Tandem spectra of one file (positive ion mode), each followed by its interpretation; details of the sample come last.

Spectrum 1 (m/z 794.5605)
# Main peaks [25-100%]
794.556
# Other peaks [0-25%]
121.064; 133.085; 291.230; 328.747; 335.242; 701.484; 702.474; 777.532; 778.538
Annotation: Losses from the precursor: NH3 to 777.532. No confident formula. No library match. Observed at 1638 s.

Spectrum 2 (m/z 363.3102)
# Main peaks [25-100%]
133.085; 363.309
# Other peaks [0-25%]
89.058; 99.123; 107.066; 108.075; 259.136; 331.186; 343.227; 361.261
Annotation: Composition C20H43O5+; not identified further. Another ion of the same compound would help confirm this. Observed at 1645 s.

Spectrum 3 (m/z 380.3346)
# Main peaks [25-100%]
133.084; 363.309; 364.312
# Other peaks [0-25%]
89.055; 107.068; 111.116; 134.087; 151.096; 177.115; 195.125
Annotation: Likely 3,6,9,12-Tetraoxatetracosan-1-ol, CCCCCCCCCCCCOCCOCCOCCOCCO or a close isomer (C20H42O5, [M+NH4]+). Class: Organooxygen compounds. Estimated probability 0.83. Observed at 1646 s.
Structure candidates for C20H42O5 [M+NH4]+, most likely first: 3,6,9,12-Tetraoxatetracosan-1-ol, CCCCCCCCCCCCOCCOCCOCCOCCO (83%); something else (17%)
Peak assignments: 363.309: C20H43O5+ (loss of NH3); 151.096: C6H15O4+; 111.116: C8H15+; 107.068: C4H11O3+

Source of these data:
Species: Bacteria (unidentified marine isolate)
Instrument: micrOTOF-Q II
Insecticidal activity class: C
Method: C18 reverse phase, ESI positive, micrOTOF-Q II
Material: bacterial culture extract
Medium: A1 liquid medium
Extract: ethyl acetate
Study: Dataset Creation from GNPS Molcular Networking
